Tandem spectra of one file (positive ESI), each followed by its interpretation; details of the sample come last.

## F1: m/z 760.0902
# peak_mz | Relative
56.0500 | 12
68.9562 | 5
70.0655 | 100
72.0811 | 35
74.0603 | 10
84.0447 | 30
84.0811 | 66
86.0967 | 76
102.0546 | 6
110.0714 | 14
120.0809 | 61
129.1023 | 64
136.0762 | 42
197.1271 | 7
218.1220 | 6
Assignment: Small ions: 136.0762 C8H10NO+, 129.1023 C6H13N2O+, 120.0809 C8H10N+, 110.0714 C5H8N3+, 102.0546 C4H8NO2+, 86.0967 C5H12N+, 84.0811 C5H10N+, 84.0447 C4H6NO+, 74.0603 C3H8NO+, 72.0811 C4H10N+, 70.0655 C4H8N+, 56.0500 C3H6N+. Commonly read as 136.0762 (tyrosine immonium), 120.0809 (phenylalanine immonium), 86.0967 (leucine or isoleucine immonium), though other structures fit. Elutes at 3.9 min.

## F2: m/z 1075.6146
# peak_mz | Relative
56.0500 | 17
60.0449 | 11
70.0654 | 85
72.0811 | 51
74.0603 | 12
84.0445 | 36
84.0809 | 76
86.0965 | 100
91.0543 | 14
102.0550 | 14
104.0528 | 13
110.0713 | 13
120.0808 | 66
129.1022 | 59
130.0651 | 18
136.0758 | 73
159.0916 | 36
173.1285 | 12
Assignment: Small ions: 159.0916 C10H11N2+, 136.0758 C8H10NO+, 130.0651 C9H8N+, 129.1022 C6H13N2O+, 120.0808 C8H10N+, 110.0713 C5H8N3+, 102.0550 C4H8NO2+, 91.0543 C7H7+, 86.0965 C5H12N+, 84.0809 C5H10N+, 84.0445 C4H6NO+, 74.0603 C3H8NO+, 72.0811 C4H10N+, 70.0654 C4H8N+, 60.0449 C2H6NO+, 56.0500 C3H6N+. Commonly read as 159.0916 (tryptophan immonium), 136.0758 (tyrosine immonium), 130.0651 (indole methylene), though other structures fit. Elutes at 4.7 min.

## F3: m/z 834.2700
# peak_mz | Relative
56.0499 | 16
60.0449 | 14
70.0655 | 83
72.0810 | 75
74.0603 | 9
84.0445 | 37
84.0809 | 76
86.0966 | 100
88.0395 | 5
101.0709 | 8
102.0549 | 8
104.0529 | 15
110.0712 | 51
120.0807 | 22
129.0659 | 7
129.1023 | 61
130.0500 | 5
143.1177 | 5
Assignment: Small ions: 130.0500 C5H8NO3+, 129.1023 C6H13N2O+, 129.0659 C5H9N2O2+, 120.0807 C8H10N+, 110.0712 C5H8N3+, 102.0549 C4H8NO2+, 101.0709 C4H9N2O+, 88.0395 C3H6NO2+, 86.0966 C5H12N+, 84.0809 C5H10N+, 84.0445 C4H6NO+, 74.0603 C3H8NO+, 72.0810 C4H10N+, 70.0655 C4H8N+, 60.0449 C2H6NO+, 56.0499 C3H6N+. Commonly read as 120.0807 (phenylalanine immonium), 110.0712 (histidine immonium), 86.0966 (leucine or isoleucine immonium), though other structures fit. Elutes at 3.8 min.

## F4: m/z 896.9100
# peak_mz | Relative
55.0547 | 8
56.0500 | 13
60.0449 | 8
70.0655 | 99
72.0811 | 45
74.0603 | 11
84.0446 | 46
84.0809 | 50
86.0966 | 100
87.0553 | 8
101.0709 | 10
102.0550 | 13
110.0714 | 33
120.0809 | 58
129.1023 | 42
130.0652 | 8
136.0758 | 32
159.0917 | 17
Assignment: Small ions: 159.0917 C10H11N2+, 136.0758 C8H10NO+, 130.0652 C9H8N+, 129.1023 C6H13N2O+, 120.0809 C8H10N+, 110.0714 C5H8N3+, 102.0550 C4H8NO2+, 101.0709 C4H9N2O+, 87.0553 C3H7N2O+, 86.0966 C5H12N+, 84.0809 C5H10N+, 84.0446 C4H6NO+, 74.0603 C3H8NO+, 72.0811 C4H10N+, 70.0655 C4H8N+, 60.0449 C2H6NO+, 56.0500 C3H6N+, 55.0547 C4H7+. Commonly read as 159.0917 (tryptophan immonium), 136.0758 (tyrosine immonium), 120.0809 (phenylalanine immonium), though other structures fit. Elutes at 4.4 min.

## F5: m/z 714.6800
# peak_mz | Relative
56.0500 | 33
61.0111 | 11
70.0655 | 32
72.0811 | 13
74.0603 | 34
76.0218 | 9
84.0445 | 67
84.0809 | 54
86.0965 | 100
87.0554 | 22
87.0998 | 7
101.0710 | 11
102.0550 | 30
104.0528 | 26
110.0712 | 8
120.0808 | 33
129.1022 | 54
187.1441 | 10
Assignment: Small ions: 129.1022 C6H13N2O+, 120.0808 C8H10N+, 110.0712 C5H8N3+, 102.0550 C4H8NO2+, 101.0710 C4H9N2O+, 87.0554 C3H7N2O+, 86.0965 C5H12N+, 84.0809 C5H10N+, 84.0445 C4H6NO+, 74.0603 C3H8NO+, 72.0811 C4H10N+, 70.0655 C4H8N+, 56.0500 C3H6N+. Commonly read as 120.0808 (phenylalanine immonium), 86.0965 (leucine or isoleucine immonium), 84.0809 (lysine or pipecolate immonium), though other structures fit. Elutes at 4.3 min.

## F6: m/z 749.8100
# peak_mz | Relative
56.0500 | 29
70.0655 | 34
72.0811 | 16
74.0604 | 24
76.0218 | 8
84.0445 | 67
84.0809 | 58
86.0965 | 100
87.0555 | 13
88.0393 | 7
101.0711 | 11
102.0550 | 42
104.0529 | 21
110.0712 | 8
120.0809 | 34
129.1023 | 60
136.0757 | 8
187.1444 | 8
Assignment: Small ions: 136.0757 C8H10NO+, 129.1023 C6H13N2O+, 120.0809 C8H10N+, 110.0712 C5H8N3+, 102.0550 C4H8NO2+, 101.0711 C4H9N2O+, 88.0393 C3H6NO2+, 87.0555 C3H7N2O+, 86.0965 C5H12N+, 84.0809 C5H10N+, 84.0445 C4H6NO+, 74.0604 C3H8NO+, 72.0811 C4H10N+, 70.0655 C4H8N+, 56.0500 C3H6N+. Commonly read as 120.0809 (phenylalanine immonium), 86.0965 (leucine or isoleucine immonium), 84.0809 (lysine or pipecolate immonium), though other structures fit. Elutes at 4.1 min.

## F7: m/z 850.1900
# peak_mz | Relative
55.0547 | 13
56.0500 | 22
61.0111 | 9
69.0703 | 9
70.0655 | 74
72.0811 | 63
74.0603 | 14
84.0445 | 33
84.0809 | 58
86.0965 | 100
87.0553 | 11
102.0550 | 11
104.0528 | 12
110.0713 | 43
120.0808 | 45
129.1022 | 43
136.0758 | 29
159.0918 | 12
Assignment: Small ions: 159.0918 C10H11N2+, 136.0758 C8H10NO+, 129.1022 C6H13N2O+, 120.0808 C8H10N+, 110.0713 C5H8N3+, 102.0550 C4H8NO2+, 87.0553 C3H7N2O+, 86.0965 C5H12N+, 84.0809 C5H10N+, 84.0445 C4H6NO+, 74.0603 C3H8NO+, 72.0811 C4H10N+, 70.0655 C4H8N+, 69.0703 C5H9+, 56.0500 C3H6N+, 55.0547 C4H7+. Commonly read as 136.0758 (tyrosine immonium), 120.0808 (phenylalanine immonium), 110.0713 (histidine immonium), though other structures fit. Elutes at 5.1 min.

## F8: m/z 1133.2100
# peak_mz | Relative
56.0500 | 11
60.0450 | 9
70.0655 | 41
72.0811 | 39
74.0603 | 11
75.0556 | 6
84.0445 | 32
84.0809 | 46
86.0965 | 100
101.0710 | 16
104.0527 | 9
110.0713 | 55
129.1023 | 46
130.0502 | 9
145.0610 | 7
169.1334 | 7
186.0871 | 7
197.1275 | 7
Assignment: Small ions: 145.0610 C5H9N2O3+, 130.0502 C5H8NO3+, 129.1023 C6H13N2O+, 110.0713 C5H8N3+, 101.0710 C4H9N2O+, 86.0965 C5H12N+, 84.0809 C5H10N+, 84.0445 C4H6NO+, 75.0556 C2H7N2O+, 74.0603 C3H8NO+, 72.0811 C4H10N+, 70.0655 C4H8N+, 60.0450 C2H6NO+, 56.0500 C3H6N+. Commonly read as 110.0713 (histidine immonium), 86.0965 (leucine or isoleucine immonium), 84.0809 (lysine or pipecolate immonium), though other structures fit. Elutes at 3.7 min.

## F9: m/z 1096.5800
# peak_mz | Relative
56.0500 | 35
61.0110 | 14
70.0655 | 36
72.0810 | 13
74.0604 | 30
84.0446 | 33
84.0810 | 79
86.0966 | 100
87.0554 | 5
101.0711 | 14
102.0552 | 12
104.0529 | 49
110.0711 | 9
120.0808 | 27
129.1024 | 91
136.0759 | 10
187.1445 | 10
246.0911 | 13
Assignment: Small ions: 136.0759 C8H10NO+, 129.1024 C6H13N2O+, 120.0808 C8H10N+, 110.0711 C5H8N3+, 102.0552 C4H8NO2+, 101.0711 C4H9N2O+, 86.0966 C5H12N+, 84.0810 C5H10N+, 84.0446 C4H6NO+, 74.0604 C3H8NO+, 72.0810 C4H10N+, 70.0655 C4H8N+, 56.0500 C3H6N+. Commonly read as 120.0808 (phenylalanine immonium), 86.0966 (leucine or isoleucine immonium), 84.0810 (lysine or pipecolate immonium), though other structures fit. Elutes at 4.0 min.

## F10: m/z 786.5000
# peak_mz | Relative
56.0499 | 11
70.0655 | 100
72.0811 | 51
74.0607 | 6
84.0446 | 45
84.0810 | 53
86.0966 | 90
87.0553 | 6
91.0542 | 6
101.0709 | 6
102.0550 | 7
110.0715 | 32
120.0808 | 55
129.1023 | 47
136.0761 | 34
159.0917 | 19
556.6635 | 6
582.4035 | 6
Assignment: Small ions: 159.0917 C10H11N2+, 136.0761 C8H10NO+, 129.1023 C6H13N2O+, 120.0808 C8H10N+, 110.0715 C5H8N3+, 102.0550 C4H8NO2+, 101.0709 C4H9N2O+, 91.0542 C7H7+, 87.0553 C3H7N2O+, 86.0966 C5H12N+, 84.0810 C5H10N+, 84.0446 C4H6NO+, 74.0607 C3H8NO+, 72.0811 C4H10N+, 70.0655 C4H8N+, 56.0499 C3H6N+. Commonly read as 159.0917 (tryptophan immonium), 136.0761 (tyrosine immonium), 120.0808 (phenylalanine immonium), though other structures fit. Elutes at 4.4 min.

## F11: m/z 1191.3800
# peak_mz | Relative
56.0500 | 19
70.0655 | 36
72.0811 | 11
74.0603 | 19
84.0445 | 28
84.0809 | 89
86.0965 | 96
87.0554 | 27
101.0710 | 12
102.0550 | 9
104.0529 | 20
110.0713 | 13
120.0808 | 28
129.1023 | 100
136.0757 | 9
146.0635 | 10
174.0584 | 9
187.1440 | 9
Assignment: Small ions: 136.0757 C8H10NO+, 129.1023 C6H13N2O+, 120.0808 C8H10N+, 110.0713 C5H8N3+, 102.0550 C4H8NO2+, 101.0710 C4H9N2O+, 87.0554 C3H7N2O+, 86.0965 C5H12N+, 84.0809 C5H10N+, 84.0445 C4H6NO+, 74.0603 C3H8NO+, 72.0811 C4H10N+, 70.0655 C4H8N+, 56.0500 C3H6N+. Commonly read as 120.0808 (phenylalanine immonium), 86.0965 (leucine or isoleucine immonium), 84.0809 (lysine or pipecolate immonium), though other structures fit. Elutes at 4.2 min.

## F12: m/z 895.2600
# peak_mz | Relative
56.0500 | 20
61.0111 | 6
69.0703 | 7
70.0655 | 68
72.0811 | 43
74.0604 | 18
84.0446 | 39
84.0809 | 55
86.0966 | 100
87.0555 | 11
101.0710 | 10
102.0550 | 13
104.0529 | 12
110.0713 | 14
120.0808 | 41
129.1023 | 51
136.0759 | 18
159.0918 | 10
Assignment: Small ions: 159.0918 C10H11N2+, 136.0759 C8H10NO+, 129.1023 C6H13N2O+, 120.0808 C8H10N+, 110.0713 C5H8N3+, 102.0550 C4H8NO2+, 101.0710 C4H9N2O+, 87.0555 C3H7N2O+, 86.0966 C5H12N+, 84.0809 C5H10N+, 84.0446 C4H6NO+, 74.0604 C3H8NO+, 72.0811 C4H10N+, 70.0655 C4H8N+, 69.0703 C5H9+, 56.0500 C3H6N+. Commonly read as 136.0759 (tyrosine immonium), 120.0808 (phenylalanine immonium), 86.0966 (leucine or isoleucine immonium), though other structures fit. Elutes at 5.0 min.

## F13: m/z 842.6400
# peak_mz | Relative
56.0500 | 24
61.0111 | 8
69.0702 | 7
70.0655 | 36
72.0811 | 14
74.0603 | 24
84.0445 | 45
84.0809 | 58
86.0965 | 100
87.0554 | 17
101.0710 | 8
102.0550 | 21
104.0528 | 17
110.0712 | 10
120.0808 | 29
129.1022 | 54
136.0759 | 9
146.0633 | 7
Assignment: Small ions: 136.0759 C8H10NO+, 129.1022 C6H13N2O+, 120.0808 C8H10N+, 110.0712 C5H8N3+, 102.0550 C4H8NO2+, 101.0710 C4H9N2O+, 87.0554 C3H7N2O+, 86.0965 C5H12N+, 84.0809 C5H10N+, 84.0445 C4H6NO+, 74.0603 C3H8NO+, 72.0811 C4H10N+, 70.0655 C4H8N+, 69.0702 C5H9+, 56.0500 C3H6N+. Commonly read as 120.0808 (phenylalanine immonium), 86.0965 (leucine or isoleucine immonium), 84.0809 (lysine or pipecolate immonium), though other structures fit. Elutes at 4.4 min.

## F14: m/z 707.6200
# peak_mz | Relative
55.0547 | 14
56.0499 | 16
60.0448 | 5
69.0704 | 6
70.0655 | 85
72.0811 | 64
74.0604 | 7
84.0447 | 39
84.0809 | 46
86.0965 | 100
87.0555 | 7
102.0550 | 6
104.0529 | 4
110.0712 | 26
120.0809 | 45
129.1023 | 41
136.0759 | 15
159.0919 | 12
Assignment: Small ions: 159.0919 C10H11N2+, 136.0759 C8H10NO+, 129.1023 C6H13N2O+, 120.0809 C8H10N+, 110.0712 C5H8N3+, 102.0550 C4H8NO2+, 87.0555 C3H7N2O+, 86.0965 C5H12N+, 84.0809 C5H10N+, 84.0447 C4H6NO+, 74.0604 C3H8NO+, 72.0811 C4H10N+, 70.0655 C4H8N+, 69.0704 C5H9+, 56.0499 C3H6N+, 55.0547 C4H7+. Commonly read as 136.0759 (tyrosine immonium), 120.0809 (phenylalanine immonium), 110.0712 (histidine immonium), though other structures fit. Elutes at 5.2 min.

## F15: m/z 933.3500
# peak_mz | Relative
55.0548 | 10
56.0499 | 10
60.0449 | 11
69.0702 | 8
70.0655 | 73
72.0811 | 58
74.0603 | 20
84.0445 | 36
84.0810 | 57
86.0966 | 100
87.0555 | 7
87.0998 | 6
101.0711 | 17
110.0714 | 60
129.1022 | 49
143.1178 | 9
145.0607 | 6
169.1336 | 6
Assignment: Small ions: 145.0607 C5H9N2O3+, 129.1022 C6H13N2O+, 110.0714 C5H8N3+, 101.0711 C4H9N2O+, 87.0555 C3H7N2O+, 86.0966 C5H12N+, 84.0810 C5H10N+, 84.0445 C4H6NO+, 74.0603 C3H8NO+, 72.0811 C4H10N+, 70.0655 C4H8N+, 69.0702 C5H9+, 60.0449 C2H6NO+, 56.0499 C3H6N+, 55.0548 C4H7+. Commonly read as 110.0714 (histidine immonium), 86.0966 (leucine or isoleucine immonium), 84.0810 (lysine or pipecolate immonium), though other structures fit. Elutes at 3.9 min.

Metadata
Organism or sample type: Mus musculus
Instrument: Q Exactive
Preparation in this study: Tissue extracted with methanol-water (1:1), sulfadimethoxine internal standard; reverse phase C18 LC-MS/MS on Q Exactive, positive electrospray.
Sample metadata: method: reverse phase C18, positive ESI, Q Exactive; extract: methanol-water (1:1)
Data set: ABX 3D Mouse Plates 1-16
